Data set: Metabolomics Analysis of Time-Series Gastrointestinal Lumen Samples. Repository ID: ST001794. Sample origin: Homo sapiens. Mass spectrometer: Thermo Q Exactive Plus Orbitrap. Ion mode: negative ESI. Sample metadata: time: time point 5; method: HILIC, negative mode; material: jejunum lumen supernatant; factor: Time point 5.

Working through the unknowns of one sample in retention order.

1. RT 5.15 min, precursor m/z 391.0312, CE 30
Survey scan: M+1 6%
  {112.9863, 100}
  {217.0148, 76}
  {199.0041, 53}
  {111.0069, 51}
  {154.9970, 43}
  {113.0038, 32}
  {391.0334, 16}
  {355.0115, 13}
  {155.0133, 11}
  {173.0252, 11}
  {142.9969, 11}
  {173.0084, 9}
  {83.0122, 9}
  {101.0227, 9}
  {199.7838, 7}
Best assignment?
Mass differences fit 2 H2O to 355.0115. Low-mass fragments fit 142.9969 C5H3O5-. Ranked ion formulas (unconfirmed): C14H15O11S-, score 0.12.

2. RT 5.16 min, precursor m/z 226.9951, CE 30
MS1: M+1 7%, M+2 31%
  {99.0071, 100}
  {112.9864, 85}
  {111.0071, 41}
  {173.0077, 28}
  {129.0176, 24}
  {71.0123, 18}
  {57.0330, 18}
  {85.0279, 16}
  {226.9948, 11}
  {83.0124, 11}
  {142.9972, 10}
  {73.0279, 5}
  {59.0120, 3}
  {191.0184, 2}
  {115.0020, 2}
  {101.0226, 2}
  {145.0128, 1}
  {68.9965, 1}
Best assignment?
C6H8ClO7-; most likely C6H9ClO7 as [M-H]-. No structure assigned. (p = 0.81).
Peak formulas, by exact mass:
- 57.0330 = C3H5O-
- 71.0123 = C3H3O2-
- 73.0279 = C3H5O2-
- 83.0124 = C4H3O2-
- 85.0279 = C4H5O2-
- 99.0071 = C4H3O3-
- 111.0071 = C5H3O3-
- 112.9864 = C4HO4-
- 129.0176 = C5H5O4-
- 142.9972 = C5H3O5-
- 173.0077 = C6H5O6-
- 226.9948 = C6H8ClO7- precursor
Candidates, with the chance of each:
- O=C1OC(C(O)CO)C2(O)OC12O as [M+Cl]- 0.08
- 5-[(1S)-1,2-dihydroxyethyl]-4-hydroperoxyoxolane-2,3-dione, O=C1OC(C(O)CO)C(OO)C1=O as [M+Cl]- 0.07
- 5-[(1S)-1,2-dihydroxyethyl]-3,3-dihydroxyoxolane-2,4-dione, O=C1OC(C(O)CO)C(=O)C1(O)O as [M+Cl]- 0.06
- O=C(O)C(O)C(O)C(Cl)C(O)C(=O)O as [M-H]- (in silico) 0.04
- none of these 0.75

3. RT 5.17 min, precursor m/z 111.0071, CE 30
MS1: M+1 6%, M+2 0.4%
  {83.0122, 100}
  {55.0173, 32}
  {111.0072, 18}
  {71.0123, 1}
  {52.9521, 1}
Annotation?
C5H3O3-; most likely C5H4O3 as [M-H]-. No structure assigned. This scan alone may not settle the call. (p = 0.85).
Peak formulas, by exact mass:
- 55.0173 = C3H3O-
- 83.0122 = C4H3O2-
- 111.0072 = C5H3O3- precursor
Candidates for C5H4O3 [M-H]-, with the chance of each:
- 3-hydroxy-2H-pyran-2-one, O=c1occcc1O 0.14
- 3-Hydroxy-4H-pyran-4-one, O=c1ccocc1O 0.06
- none of these 0.80

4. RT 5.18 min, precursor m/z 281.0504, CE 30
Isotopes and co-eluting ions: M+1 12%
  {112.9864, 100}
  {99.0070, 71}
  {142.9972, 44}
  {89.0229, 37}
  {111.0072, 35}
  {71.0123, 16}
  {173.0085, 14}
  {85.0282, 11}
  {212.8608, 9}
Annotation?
Ion formula probably C9H13O10-. (p = 0.69).
Peak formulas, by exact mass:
- 71.0123 = C3H3O2-
- 85.0282 = C4H5O2-
- 89.0229 = C3H5O3-
- 99.0070 = C4H3O3-
- 111.0072 = C5H3O3-
- 112.9864 = C4HO4-
- 142.9972 = C5H3O5-
- 173.0085 = C6H5O6-
Candidates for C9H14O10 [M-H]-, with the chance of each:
- 2,3,5-trihydroxy-4-(2-hydroxypropanoyloxy)hexanedioic acid, CC(O)C(=O)OC(C(O)C(=O)O)C(O)C(O)C(=O)O 0.06
- O=C(O)CC(O)(CC(=O)OC(O)C(O)CO)C(=O)O 0.04
- O=C(O)C(C(=O)O)C1(O)OC(CO)C(O)C(O)C1O (in silico) 0.03
- none of these 0.87

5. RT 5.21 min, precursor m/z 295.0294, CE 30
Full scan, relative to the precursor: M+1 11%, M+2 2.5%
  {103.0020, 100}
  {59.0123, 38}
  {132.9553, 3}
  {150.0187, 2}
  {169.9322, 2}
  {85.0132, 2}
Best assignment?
C9H11O11-; most likely C9H12O11 as [M-H]-. No structure assigned. This scan alone may not settle the call. (p = 0.76).
Peak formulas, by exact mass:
- 59.0123 = C2H3O2-
- 103.0020 = C3H3O4-

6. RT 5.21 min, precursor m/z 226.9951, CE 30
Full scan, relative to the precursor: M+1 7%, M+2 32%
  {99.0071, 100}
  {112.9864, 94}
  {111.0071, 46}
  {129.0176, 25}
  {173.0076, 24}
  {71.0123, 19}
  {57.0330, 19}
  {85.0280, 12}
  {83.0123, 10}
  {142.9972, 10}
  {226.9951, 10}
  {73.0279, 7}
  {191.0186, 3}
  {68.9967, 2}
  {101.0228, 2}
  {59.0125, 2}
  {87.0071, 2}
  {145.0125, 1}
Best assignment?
C6H8ClO7-; most likely C6H9ClO7 as [M-H]-. No structure assigned. (p = 0.81).
Peak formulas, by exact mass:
- 57.0330 = C3H5O-
- 71.0123 = C3H3O2-
- 73.0279 = C3H5O2-
- 83.0123 = C4H3O2-
- 85.0280 = C4H5O2-
- 99.0071 = C4H3O3-
- 111.0071 = C5H3O3-
- 112.9864 = C4HO4-
- 129.0176 = C5H5O4-
- 142.9972 = C5H3O5-
- 173.0076 = C6H5O6-
- 226.9951 = C6H8ClO7- precursor
Candidates, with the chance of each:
- O=C1OC(C(O)CO)C2(O)OC12O as [M+Cl]- 0.08
- 5-[(1S)-1,2-dihydroxyethyl]-4-hydroperoxyoxolane-2,3-dione, O=C1OC(C(O)CO)C(OO)C1=O as [M+Cl]- 0.07
- 5-[(1S)-1,2-dihydroxyethyl]-3,3-dihydroxyoxolane-2,4-dione, O=C1OC(C(O)CO)C(=O)C1(O)O as [M+Cl]- 0.06
- O=C(O)C(O)C(O)C(Cl)C(O)C(=O)O as [M-H]- (in silico) 0.04
- none of these 0.75

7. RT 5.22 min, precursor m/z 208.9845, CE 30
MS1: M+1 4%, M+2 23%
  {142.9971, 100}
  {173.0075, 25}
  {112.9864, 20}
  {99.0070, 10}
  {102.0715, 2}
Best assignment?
[M+Cl]- of C6H6O6, probably Dehydroascorbic acid, O=C1OC(C(O)CO)C(=O)C1=O. (p = 0.80).
Peak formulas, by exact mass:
- 99.0070 = C4H3O3-
- 112.9864 = C4HO4- from *C1OC(=O)C(=O)C1=O
- 142.9971 = C5H3O5- from *C(O)C1OC(=O)C(=O)C1=O
- 173.0075 = C6H5O6-
Candidates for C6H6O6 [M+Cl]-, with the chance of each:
- Dehydroascorbic acid, O=C1OC(C(O)CO)C(=O)C1=O 0.80
- none of these 0.20

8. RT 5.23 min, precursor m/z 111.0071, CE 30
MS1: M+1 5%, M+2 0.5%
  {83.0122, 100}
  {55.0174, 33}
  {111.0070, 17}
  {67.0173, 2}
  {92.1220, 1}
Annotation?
C5H3O3-; most likely C5H4O3 as [M-H]-. No structure assigned. (p = 0.87).
Peak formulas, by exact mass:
- 55.0174 = C3H3O-
- 83.0122 = C4H3O2-
- 111.0070 = C5H3O3- precursor
Candidates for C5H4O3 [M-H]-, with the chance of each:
- 3-hydroxy-2H-pyran-2-one, O=c1occcc1O 0.10
- 3-Hydroxy-4H-pyran-4-one, O=c1ccocc1O 0.07
- 4-hydroxyfuran-3-carbaldehyde, O=Cc1cocc1O 0.06
- 5-hydroxyfuran-2-carbaldehyde, O=Cc1ccc(O)o1 0.04
- 5-oxo-2H-furan-3-carbaldehyde, O=CC1=CC(=O)OC1 0.03
- none of these 0.70

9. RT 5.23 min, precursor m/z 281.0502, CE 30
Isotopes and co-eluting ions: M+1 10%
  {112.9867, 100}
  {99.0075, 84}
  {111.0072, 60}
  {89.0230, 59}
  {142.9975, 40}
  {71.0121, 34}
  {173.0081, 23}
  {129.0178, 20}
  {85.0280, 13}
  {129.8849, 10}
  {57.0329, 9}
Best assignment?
Ion formula probably C9H13O10-. (p = 0.69).
Peak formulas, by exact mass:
- 57.0329 = C3H5O-
- 71.0121 = C3H3O2-
- 85.0280 = C4H5O2-
- 89.0230 = C3H5O3-
- 99.0075 = C4H3O3-
- 111.0072 = C5H3O3-
- 112.9867 = C4HO4-
- 129.0178 = C5H5O4-
- 142.9975 = C5H3O5-
- 173.0081 = C6H5O6-
Candidates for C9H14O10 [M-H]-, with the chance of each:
- 2,3,5-trihydroxy-4-(2-hydroxypropanoyloxy)hexanedioic acid, CC(O)C(=O)OC(C(O)C(=O)O)C(O)C(O)C(=O)O 0.06
- O=C(O)CC(O)(CC(=O)OC(O)C(O)CO)C(=O)O 0.04
- O=C(O)C(C(=O)O)C1(O)OC(CO)C(O)C(O)C1O (in silico) 0.03
- none of these 0.87

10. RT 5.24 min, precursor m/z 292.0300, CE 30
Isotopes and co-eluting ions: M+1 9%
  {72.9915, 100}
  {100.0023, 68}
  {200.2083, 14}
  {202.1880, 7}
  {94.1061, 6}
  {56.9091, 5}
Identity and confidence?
Ranked ion formulas (unconfirmed): C9H10NO10-, score 0.69. If right, neutral C9H11NO10, [M-H]-. Assuming C9H10NO10-: main product ions: 100.0023 C3H2NO3-, 72.9915 C2HO3-.

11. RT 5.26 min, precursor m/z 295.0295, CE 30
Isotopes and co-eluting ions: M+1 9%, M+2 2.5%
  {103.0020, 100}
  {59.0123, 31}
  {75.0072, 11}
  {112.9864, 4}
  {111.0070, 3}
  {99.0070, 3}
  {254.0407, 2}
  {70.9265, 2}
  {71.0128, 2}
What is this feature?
Ion formula probably C9H11O11-. Another ion of the same compound would help confirm this. (p = 0.72).
Peak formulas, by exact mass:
- 59.0123 = C2H3O2-
- 75.0072 = C2H3O3-
- 103.0020 = C3H3O4-

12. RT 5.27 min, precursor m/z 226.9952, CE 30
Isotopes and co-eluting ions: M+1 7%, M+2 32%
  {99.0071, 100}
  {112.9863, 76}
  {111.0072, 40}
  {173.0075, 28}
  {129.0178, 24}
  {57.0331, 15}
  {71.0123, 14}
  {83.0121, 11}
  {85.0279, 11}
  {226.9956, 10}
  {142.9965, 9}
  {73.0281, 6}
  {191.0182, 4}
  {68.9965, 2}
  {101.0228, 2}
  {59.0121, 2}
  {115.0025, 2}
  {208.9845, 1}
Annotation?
C6H8ClO7-; most likely C6H9ClO7 as [M-H]-. No structure assigned. (p = 0.81).
Peak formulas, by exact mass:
- 57.0331 = C3H5O-
- 71.0123 = C3H3O2-
- 73.0281 = C3H5O2-
- 83.0121 = C4H3O2-
- 85.0279 = C4H5O2-
- 99.0071 = C4H3O3-
- 111.0072 = C5H3O3-
- 112.9863 = C4HO4-
- 129.0178 = C5H5O4-
- 142.9965 = C5H3O5-
- 173.0075 = C6H5O6-
- 226.9956 = C6H8ClO7- precursor
Candidates, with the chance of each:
- O=C1OC(C(O)CO)C2(O)OC12O as [M+Cl]- 0.08
- 5-[(1S)-1,2-dihydroxyethyl]-4-hydroperoxyoxolane-2,3-dione, O=C1OC(C(O)CO)C(OO)C1=O as [M+Cl]- 0.07
- 5-[(1S)-1,2-dihydroxyethyl]-3,3-dihydroxyoxolane-2,4-dione, O=C1OC(C(O)CO)C(=O)C1(O)O as [M+Cl]- 0.06
- O=C(O)C(O)C(O)C(Cl)C(O)C(=O)O as [M-H]- (in silico) 0.04
- none of these 0.75

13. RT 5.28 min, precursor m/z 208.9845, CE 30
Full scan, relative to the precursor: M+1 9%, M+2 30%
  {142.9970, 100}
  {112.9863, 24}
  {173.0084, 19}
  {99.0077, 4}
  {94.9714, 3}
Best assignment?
[M+Cl]- of C6H6O6, probably Dehydroascorbic acid, O=C1OC(C(O)CO)C(=O)C1=O. (p = 0.80).
Peak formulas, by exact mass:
- 112.9863 = C4HO4- from *C1OC(=O)C(=O)C1=O
- 142.9970 = C5H3O5- from *C(O)C1OC(=O)C(=O)C1=O
- 173.0084 = C6H5O6-
Candidates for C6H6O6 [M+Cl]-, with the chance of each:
- Dehydroascorbic acid, O=C1OC(C(O)CO)C(=O)C1=O 0.80
- none of these 0.20

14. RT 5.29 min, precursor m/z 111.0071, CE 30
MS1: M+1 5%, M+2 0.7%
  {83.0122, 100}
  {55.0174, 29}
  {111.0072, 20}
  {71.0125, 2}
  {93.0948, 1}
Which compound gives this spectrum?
C5H3O3-; most likely C5H4O3 as [M-H]-. No structure assigned. This scan alone may not settle the call. (p = 0.85).
Peak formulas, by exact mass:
- 55.0174 = C3H3O-
- 83.0122 = C4H3O2-
- 111.0072 = C5H3O3- precursor
Candidates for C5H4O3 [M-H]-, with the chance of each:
- 3-hydroxy-2H-pyran-2-one, O=c1occcc1O 0.14
- 3-Hydroxy-4H-pyran-4-one, O=c1ccocc1O 0.06
- none of these 0.80

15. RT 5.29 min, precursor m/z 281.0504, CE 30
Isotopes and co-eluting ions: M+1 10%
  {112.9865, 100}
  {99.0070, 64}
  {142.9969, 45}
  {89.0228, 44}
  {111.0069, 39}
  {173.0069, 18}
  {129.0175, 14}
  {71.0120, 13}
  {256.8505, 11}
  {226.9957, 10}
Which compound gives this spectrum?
Ion formula probably C9H13O10-. (p = 0.69).
Peak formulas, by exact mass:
- 71.0120 = C3H3O2-
- 89.0228 = C3H5O3-
- 99.0070 = C4H3O3-
- 111.0069 = C5H3O3-
- 112.9865 = C4HO4-
- 129.0175 = C5H5O4-
- 142.9969 = C5H3O5-
- 173.0069 = C6H5O6-
Candidates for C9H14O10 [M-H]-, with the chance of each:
- 2,3,5-trihydroxy-4-(2-hydroxypropanoyloxy)hexanedioic acid, CC(O)C(=O)OC(C(O)C(=O)O)C(O)C(O)C(=O)O 0.06
- O=C(O)CC(O)(CC(=O)OC(O)C(O)CO)C(=O)O 0.04
- O=C(O)C(C(=O)O)C1(O)OC(CO)C(O)C(O)C1O (in silico) 0.03
- none of these 0.87

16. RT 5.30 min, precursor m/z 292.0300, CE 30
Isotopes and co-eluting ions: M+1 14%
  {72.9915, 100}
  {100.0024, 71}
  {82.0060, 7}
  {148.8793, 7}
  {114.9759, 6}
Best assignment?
Ranked ion formulas (unconfirmed): C9H10NO10-, score 0.84. If right, neutral C9H11NO10, [M-H]-. Assuming C9H10NO10-: fragments: 100.0024 C3H2NO3-, 72.9915 C2HO3-.

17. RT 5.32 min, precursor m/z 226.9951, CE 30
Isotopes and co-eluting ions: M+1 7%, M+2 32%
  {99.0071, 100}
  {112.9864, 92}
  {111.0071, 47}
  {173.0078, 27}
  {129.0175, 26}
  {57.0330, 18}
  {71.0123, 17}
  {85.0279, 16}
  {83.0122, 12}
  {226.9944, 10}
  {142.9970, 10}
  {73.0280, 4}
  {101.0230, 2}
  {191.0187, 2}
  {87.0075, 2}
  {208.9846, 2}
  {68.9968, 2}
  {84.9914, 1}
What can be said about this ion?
C6H8ClO7-; most likely C6H9ClO7 as [M-H]-. No structure assigned. (p = 0.81).
Peak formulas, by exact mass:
- 57.0330 = C3H5O-
- 71.0123 = C3H3O2-
- 73.0280 = C3H5O2-
- 83.0122 = C4H3O2-
- 85.0279 = C4H5O2-
- 99.0071 = C4H3O3-
- 111.0071 = C5H3O3-
- 112.9864 = C4HO4-
- 129.0175 = C5H5O4-
- 142.9970 = C5H3O5-
- 173.0078 = C6H5O6-
- 226.9944 = C6H8ClO7- precursor
Candidates, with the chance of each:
- O=C1OC(C(O)CO)C2(O)OC12O as [M+Cl]- 0.08
- 5-[(1S)-1,2-dihydroxyethyl]-4-hydroperoxyoxolane-2,3-dione, O=C1OC(C(O)CO)C(OO)C1=O as [M+Cl]- 0.07
- 5-[(1S)-1,2-dihydroxyethyl]-3,3-dihydroxyoxolane-2,4-dione, O=C1OC(C(O)CO)C(=O)C1(O)O as [M+Cl]- 0.06
- O=C(O)C(O)C(O)C(Cl)C(O)C(=O)O as [M-H]- (in silico) 0.04
- none of these 0.75

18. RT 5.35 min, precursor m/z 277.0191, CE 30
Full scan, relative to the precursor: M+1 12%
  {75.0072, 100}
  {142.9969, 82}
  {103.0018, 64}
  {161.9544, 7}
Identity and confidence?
C9H9O10-; most likely C9H10O10 as [M-H]-. No structure assigned. (p = 0.71).
Peak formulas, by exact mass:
- 75.0072 = C2H3O3-
- 103.0018 = C3H3O4-
- 142.9969 = C5H3O5-

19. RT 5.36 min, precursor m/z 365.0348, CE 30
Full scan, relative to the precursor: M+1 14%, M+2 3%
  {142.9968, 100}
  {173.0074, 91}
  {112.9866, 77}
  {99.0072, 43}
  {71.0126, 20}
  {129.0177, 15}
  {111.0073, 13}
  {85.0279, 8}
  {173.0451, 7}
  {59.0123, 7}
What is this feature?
Ion formula probably C12H13O13-. Another ion of the same compound would help confirm this. (p = 0.90).
Peak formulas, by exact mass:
- 59.0123 = C2H3O2-
- 71.0126 = C3H3O2-
- 85.0279 = C4H5O2-
- 99.0072 = C4H3O3-
- 111.0073 = C5H3O3-
- 112.9866 = C4HO4-
- 129.0177 = C5H5O4-
- 142.9968 = C5H3O5-
- 173.0074 = C6H5O6-
- 173.0451 = C7H9O5-

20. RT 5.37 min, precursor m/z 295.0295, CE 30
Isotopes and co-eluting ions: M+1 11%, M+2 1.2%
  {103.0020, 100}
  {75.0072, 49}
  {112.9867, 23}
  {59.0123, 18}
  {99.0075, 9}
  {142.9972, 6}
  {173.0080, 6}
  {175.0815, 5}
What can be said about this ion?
C9H11O11-; most likely C9H12O11 as [M-H]-. No structure assigned. (p = 0.81).
Peak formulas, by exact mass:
- 59.0123 = C2H3O2-
- 75.0072 = C2H3O3-
- 99.0075 = C4H3O3-
- 103.0020 = C3H3O4-
- 112.9867 = C4HO4-
- 142.9972 = C5H3O5-
- 173.0080 = C6H5O6-

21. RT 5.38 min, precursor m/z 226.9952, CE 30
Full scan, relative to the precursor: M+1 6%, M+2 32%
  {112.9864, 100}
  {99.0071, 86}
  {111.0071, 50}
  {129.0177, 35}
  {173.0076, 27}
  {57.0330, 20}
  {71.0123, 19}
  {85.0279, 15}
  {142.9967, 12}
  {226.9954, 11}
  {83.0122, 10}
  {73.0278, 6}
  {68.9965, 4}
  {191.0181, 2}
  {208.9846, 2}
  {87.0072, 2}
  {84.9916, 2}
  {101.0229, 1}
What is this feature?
C6H8ClO7-; most likely C6H9ClO7 as [M-H]-. No structure assigned. (p = 0.81).
Peak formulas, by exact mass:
- 57.0330 = C3H5O-
- 71.0123 = C3H3O2-
- 73.0278 = C3H5O2-
- 83.0122 = C4H3O2-
- 85.0279 = C4H5O2-
- 99.0071 = C4H3O3-
- 111.0071 = C5H3O3-
- 112.9864 = C4HO4-
- 129.0177 = C5H5O4-
- 142.9967 = C5H3O5-
- 173.0076 = C6H5O6-
- 226.9954 = C6H8ClO7- precursor
Candidates, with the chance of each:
- O=C1OC(C(O)CO)C2(O)OC12O as [M+Cl]- 0.08
- 5-[(1S)-1,2-dihydroxyethyl]-4-hydroperoxyoxolane-2,3-dione, O=C1OC(C(O)CO)C(OO)C1=O as [M+Cl]- 0.07
- 5-[(1S)-1,2-dihydroxyethyl]-3,3-dihydroxyoxolane-2,4-dione, O=C1OC(C(O)CO)C(=O)C1(O)O as [M+Cl]- 0.06
- O=C(O)C(O)C(O)C(Cl)C(O)C(=O)O as [M-H]- (in silico) 0.04
- none of these 0.75

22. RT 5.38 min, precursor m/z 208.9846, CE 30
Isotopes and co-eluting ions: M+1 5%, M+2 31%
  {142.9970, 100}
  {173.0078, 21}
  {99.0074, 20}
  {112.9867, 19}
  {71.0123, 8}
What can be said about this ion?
[M+Cl]- of C6H6O6, probably Dehydroascorbic acid, O=C1OC(C(O)CO)C(=O)C1=O. (p = 0.80).
Peak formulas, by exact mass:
- 71.0123 = C3H3O2-
- 99.0074 = C4H3O3-
- 112.9867 = C4HO4- from *C1OC(=O)C(=O)C1=O
- 142.9970 = C5H3O5- from *C(O)C1OC(=O)C(=O)C1=O
- 173.0078 = C6H5O6-
Candidates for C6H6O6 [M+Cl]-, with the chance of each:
- Dehydroascorbic acid, O=C1OC(C(O)CO)C(=O)C1=O 0.80
- none of these 0.20

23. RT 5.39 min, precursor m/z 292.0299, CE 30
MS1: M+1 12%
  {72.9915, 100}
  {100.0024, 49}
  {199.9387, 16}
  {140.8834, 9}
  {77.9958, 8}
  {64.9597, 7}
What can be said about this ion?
Ranked ion formulas (unconfirmed): C9H10NO10-, score 0.73. If right, neutral C9H11NO10, [M-H]-. Assuming C9H10NO10-: fragments: 100.0024 C3H2NO3-, 72.9915 C2HO3-.

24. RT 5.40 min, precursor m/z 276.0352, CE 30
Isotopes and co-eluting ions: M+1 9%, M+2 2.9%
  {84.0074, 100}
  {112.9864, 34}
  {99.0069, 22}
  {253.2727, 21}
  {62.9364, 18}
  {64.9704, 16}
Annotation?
Low-mass fragments fit 84.0074 C3H2NO2-. Ranked ion formulas (unconfirmed): C10H14NO4S2-, score 0.21; C13H10NO4S-, score 0.18.

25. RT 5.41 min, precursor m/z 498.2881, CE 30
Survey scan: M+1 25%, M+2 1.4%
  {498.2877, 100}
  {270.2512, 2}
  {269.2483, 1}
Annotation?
Ion formula probably C26H44NO6S-. This scan alone may not settle the call. (p = 0.75).
Peak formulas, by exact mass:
- 269.2483 = C17H33O2-
- 498.2877 = C26H44NO6S- precursor
Candidates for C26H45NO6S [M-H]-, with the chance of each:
- Taurodeoxycholic acid, CC(CCC(=O)NCCS(=O)(=O)O)C1CCC2C3CCC4CC(O)CCC4(C)C3CC(O)C12C 0.19
- none of these 0.81
